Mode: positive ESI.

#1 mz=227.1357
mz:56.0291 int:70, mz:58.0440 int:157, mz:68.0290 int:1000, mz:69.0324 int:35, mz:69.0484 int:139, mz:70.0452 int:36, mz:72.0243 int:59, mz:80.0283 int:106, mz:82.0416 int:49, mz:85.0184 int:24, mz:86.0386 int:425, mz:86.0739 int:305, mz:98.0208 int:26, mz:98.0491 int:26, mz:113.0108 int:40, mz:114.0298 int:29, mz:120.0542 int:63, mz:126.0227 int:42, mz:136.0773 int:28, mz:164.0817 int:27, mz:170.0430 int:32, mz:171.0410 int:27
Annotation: Ion formula probably C11H19N2O3+. This scan alone may not settle the call. Some main peaks are unassigned, so the spectrum may be mixed. Retention time: 0.9 min.

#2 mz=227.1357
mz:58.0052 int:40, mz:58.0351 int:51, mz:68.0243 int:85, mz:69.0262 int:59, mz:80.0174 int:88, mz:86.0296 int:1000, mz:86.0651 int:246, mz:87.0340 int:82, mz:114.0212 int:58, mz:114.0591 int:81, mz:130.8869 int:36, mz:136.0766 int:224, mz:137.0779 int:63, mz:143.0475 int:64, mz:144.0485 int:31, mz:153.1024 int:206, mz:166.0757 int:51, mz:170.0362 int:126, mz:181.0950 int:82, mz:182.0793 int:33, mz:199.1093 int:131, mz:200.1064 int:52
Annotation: Ion formula probably C11H19N2O3+. This scan alone may not settle the call. Some main peaks are unassigned, so the spectrum may be mixed. Retention time: 1.0 min.

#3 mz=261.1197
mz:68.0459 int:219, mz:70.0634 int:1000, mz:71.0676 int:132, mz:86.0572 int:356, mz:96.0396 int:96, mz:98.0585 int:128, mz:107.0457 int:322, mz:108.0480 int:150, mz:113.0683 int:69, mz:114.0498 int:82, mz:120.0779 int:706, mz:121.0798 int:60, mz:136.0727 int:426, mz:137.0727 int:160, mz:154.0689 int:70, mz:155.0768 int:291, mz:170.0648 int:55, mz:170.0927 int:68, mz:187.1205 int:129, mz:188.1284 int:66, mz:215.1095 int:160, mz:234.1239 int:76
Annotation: Likely formula C14H16N2O3 ([M+H]+, ion C14H17N2O3+). This scan alone may not settle the call. Confidence 0.75. Retention time: 1.0 min.
Candidates for C14H16N2O3 [M+H]+, with the chance of each: cyclo(-L-Phe-D-6-Hyp), O=C1C(Cc2ccccc2)N=C(O)C2(O)CCCN12 (0.29); cyclo(Phe-4-Hyp), O=C1C(Cc2ccccc2)N=C(O)C2CC(O)CN12 (0.05); something else (0.66)
Peaks: m/z 70.0634 C4H8N+; m/z 98.0585 C5H8NO+; m/z 107.0457 C2H7N2O3+; m/z 187.1205 C12H15N2+ (C2H2O3 lost)

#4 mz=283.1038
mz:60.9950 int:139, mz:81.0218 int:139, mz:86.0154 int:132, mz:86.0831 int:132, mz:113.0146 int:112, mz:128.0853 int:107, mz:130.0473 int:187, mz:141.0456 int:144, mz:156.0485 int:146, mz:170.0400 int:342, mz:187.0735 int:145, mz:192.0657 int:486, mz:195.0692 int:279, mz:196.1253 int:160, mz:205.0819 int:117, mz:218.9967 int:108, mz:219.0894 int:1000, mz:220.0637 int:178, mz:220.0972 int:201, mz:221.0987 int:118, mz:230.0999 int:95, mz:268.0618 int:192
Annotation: Ion formula probably C16H15N2O3+. This scan alone may not settle the call. Confidence 0.67. Retention time: 0.9 min.
Candidates for C16H14N2O3 [M+H]+, with the chance of each: (1-methyl-5-nitro-3-phenylindol-2-yl)methanol, Cn1c(CO)c(-c2ccccc2)c2cc([N+](=O)[O-])ccc21 (0.26); something else (0.74)
Peaks: m/z 141.0456 C9H5N2+; m/z 187.0735 C12H11O2+ (C4H4N2O lost); m/z 192.0657 C10H10NO3+ (C6H5N lost); m/z 219.0894 C15H11N2+ (CH2O2 + H2O lost)

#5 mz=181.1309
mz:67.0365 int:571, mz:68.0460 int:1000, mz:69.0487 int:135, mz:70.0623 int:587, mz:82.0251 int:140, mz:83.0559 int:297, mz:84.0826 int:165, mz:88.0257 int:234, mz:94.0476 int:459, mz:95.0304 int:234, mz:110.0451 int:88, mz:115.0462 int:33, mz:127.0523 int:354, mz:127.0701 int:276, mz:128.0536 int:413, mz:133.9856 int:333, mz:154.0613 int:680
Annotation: The ion is C10H17N2O+. This scan alone may not settle the call. Some main peaks are unassigned, so the spectrum may be mixed. Retention time: 1.0 min.

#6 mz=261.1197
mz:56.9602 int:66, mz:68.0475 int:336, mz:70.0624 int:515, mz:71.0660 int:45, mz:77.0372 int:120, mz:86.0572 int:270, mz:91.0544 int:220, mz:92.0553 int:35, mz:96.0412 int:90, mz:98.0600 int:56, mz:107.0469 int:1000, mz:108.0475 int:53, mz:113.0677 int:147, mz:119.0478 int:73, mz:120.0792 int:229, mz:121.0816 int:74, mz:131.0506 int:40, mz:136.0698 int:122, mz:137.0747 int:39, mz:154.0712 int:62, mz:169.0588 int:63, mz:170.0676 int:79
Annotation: Ion formula probably C14H17N2O3+. This scan alone may not settle the call. Some main peaks are unassigned, so the spectrum may be mixed. Retention time: 0.9 min.

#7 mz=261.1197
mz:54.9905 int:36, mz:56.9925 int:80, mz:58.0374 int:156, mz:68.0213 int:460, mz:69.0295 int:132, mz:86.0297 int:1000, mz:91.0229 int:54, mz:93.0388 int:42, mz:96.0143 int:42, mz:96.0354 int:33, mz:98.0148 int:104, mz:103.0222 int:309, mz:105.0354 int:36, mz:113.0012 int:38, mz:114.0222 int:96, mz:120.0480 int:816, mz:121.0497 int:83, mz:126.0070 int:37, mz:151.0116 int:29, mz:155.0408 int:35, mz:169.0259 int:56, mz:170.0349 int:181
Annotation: The ion is C14H17N2O3+. This scan alone may not settle the call. Some main peaks are unassigned, so the spectrum may be mixed. Retention time: 1.0 min.

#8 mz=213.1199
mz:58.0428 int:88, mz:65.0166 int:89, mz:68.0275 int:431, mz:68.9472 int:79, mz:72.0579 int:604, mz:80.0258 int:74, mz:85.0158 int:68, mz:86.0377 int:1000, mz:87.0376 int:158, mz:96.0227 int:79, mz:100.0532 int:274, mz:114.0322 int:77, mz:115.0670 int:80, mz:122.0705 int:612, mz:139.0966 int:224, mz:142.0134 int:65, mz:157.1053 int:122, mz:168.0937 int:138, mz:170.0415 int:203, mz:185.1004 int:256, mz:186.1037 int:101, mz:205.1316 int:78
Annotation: Formula: undetermined. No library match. Retention time: 0.7 min.

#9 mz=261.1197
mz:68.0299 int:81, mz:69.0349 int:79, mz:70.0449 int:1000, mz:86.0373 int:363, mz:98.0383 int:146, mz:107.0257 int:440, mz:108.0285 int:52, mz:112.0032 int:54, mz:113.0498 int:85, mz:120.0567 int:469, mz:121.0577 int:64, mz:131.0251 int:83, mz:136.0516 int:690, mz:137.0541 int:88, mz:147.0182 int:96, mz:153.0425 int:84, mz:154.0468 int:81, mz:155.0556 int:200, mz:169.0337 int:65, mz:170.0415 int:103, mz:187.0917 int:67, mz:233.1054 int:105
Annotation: Ion formula probably C14H17N2O3+. This scan alone may not settle the call. Confidence 0.67. Retention time: 0.9 min.
Peaks: m/z 69.0349 C4H5O+; m/z 112.0032 C4H2NO3+

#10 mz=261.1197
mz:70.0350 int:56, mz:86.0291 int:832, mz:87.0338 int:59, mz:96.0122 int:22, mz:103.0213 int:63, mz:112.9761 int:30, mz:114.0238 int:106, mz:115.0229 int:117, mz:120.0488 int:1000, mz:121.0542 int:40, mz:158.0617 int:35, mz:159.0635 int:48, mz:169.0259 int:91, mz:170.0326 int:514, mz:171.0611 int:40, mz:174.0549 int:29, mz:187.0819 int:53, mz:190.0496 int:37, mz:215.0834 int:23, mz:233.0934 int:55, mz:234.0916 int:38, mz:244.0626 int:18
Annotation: Ion formula probably C14H17N2O3+. This scan alone may not settle the call. Some main peaks are unassigned, so the spectrum may be mixed. Retention time: 1.1 min.

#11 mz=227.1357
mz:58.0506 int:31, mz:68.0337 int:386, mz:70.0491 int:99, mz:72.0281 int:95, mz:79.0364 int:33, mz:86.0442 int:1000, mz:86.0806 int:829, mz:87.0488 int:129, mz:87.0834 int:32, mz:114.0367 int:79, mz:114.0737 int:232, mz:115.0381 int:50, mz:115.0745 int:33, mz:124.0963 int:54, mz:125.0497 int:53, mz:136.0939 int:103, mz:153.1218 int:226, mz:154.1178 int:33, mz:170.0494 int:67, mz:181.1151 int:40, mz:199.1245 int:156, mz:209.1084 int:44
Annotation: Ion formula probably C11H19N2O3+. This scan alone may not settle the call. Some main peaks are unassigned, so the spectrum may be mixed. Retention time: 1.0 min.

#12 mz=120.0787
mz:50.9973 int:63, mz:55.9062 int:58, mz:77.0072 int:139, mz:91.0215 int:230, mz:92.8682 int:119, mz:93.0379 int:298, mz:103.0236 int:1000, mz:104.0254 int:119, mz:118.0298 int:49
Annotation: Ion formula probably C8H10N+. Retention time: 1.1 min.

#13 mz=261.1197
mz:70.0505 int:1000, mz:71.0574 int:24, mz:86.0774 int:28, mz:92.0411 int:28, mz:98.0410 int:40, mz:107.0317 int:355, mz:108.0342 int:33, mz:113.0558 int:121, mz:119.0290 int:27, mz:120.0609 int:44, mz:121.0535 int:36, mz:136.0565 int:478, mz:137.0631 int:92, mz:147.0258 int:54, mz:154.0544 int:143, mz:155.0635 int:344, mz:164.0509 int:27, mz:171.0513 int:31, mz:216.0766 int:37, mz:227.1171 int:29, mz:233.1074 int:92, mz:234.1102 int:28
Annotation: The ion is C14H17N2O3+. This scan alone may not settle the call. Some main peaks are unassigned, so the spectrum may be mixed. Retention time: 1.0 min.

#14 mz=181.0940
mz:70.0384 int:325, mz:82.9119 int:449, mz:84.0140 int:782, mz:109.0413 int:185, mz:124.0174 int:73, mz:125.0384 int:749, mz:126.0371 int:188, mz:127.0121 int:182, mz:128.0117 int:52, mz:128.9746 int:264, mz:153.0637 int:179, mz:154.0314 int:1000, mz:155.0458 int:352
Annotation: Precursor loses C2H4 to 153.0637. Formula: undetermined. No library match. Retention time: 1.1 min.

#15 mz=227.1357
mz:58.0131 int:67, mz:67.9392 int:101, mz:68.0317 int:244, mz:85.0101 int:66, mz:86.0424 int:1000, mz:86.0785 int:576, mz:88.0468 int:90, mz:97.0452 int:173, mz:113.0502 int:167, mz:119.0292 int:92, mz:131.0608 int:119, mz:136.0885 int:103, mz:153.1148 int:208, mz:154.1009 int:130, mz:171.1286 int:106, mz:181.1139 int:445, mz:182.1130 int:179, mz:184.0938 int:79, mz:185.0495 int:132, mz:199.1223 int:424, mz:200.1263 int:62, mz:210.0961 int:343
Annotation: Ion formula probably C11H19N2O3+. This scan alone may not settle the call. Retention time: 0.9 min.

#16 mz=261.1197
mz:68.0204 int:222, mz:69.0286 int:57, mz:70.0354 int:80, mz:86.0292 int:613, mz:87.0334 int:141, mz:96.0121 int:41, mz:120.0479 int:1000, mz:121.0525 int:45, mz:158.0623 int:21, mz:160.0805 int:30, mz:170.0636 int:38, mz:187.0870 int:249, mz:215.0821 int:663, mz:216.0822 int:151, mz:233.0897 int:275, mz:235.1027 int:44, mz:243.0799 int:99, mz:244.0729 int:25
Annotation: The ion is C14H17N2O3+. Retention time: 1.0 min.

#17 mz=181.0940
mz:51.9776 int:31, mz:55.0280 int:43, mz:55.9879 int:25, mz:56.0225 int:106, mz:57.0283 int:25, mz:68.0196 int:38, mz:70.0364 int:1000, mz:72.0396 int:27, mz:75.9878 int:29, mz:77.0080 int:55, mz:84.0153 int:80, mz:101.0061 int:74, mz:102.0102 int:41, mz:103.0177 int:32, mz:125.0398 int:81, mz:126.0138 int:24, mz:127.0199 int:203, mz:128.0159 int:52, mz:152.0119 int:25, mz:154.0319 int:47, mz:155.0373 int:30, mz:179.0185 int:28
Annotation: Ion formula probably C7H14N2NaO2+. Another ion of the same compound would help confirm this. Some main peaks are unassigned, so the spectrum may be mixed. Retention time: 1.0 min.

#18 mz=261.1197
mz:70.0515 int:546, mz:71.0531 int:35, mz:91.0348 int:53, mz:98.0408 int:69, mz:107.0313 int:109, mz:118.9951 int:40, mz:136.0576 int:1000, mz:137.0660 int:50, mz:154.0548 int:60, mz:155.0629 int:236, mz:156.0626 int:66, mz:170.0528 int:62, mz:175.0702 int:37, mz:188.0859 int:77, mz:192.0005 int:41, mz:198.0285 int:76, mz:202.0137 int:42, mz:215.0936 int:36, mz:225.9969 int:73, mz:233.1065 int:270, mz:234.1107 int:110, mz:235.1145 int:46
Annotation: Ion formula probably C14H17N2O3+. This scan alone may not settle the call. Retention time: 1.0 min.

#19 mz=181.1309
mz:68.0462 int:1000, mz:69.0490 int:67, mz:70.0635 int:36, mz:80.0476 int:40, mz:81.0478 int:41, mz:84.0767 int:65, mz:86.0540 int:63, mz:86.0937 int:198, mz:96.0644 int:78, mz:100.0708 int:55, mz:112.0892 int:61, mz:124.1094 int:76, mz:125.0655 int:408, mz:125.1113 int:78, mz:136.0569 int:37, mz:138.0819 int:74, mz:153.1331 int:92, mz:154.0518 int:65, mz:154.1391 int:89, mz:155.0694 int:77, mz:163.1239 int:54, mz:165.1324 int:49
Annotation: The ion is C10H17N2O+. This scan alone may not settle the call. Some main peaks are unassigned, so the spectrum may be mixed. Retention time: 1.0 min.

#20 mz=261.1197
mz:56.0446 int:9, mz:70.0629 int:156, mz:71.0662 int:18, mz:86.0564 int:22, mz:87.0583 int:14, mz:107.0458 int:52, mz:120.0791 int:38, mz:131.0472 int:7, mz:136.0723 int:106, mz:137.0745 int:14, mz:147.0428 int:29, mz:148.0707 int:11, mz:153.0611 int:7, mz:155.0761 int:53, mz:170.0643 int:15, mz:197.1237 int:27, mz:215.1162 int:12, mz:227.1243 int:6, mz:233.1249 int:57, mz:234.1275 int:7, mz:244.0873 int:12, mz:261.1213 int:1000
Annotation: The ion is C14H17N2O3+. This scan alone may not settle the call. Retention time: 0.9 min.

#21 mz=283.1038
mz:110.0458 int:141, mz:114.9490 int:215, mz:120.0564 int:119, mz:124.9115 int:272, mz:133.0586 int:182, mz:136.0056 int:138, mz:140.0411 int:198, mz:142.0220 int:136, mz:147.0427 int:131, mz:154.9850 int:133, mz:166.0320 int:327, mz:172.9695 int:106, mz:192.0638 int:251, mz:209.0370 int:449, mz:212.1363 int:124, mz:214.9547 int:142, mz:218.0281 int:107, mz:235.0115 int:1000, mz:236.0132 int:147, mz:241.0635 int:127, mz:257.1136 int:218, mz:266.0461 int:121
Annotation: Ion formula probably C16H15N2O3+. This scan alone may not settle the call. Some main peaks are unassigned, so the spectrum may be mixed. Retention time: 0.8 min.

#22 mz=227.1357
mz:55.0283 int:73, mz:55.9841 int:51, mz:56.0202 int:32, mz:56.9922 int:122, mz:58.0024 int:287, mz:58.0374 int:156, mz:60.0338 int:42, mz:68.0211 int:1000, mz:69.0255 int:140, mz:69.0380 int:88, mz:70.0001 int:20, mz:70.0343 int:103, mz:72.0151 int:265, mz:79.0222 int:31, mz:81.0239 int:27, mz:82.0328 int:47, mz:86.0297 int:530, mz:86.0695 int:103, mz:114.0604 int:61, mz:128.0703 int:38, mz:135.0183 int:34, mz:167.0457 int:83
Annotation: Ion formula probably C11H19N2O3+. This scan alone may not settle the call. Some main peaks are unassigned, so the spectrum may be mixed. Retention time: 1.0 min.

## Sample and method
Organism or sample type: Antarctic bacteria
Mass spectrometer: Agilent QTOF
Study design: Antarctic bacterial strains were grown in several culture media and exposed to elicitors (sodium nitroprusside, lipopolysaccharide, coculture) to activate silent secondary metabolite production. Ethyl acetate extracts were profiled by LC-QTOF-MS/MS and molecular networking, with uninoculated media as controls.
Treatment: untreated control
Medium: YEME
Project: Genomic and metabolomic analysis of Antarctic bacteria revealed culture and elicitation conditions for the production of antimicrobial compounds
Tags: Metabolome, Antarctic, Bacteria
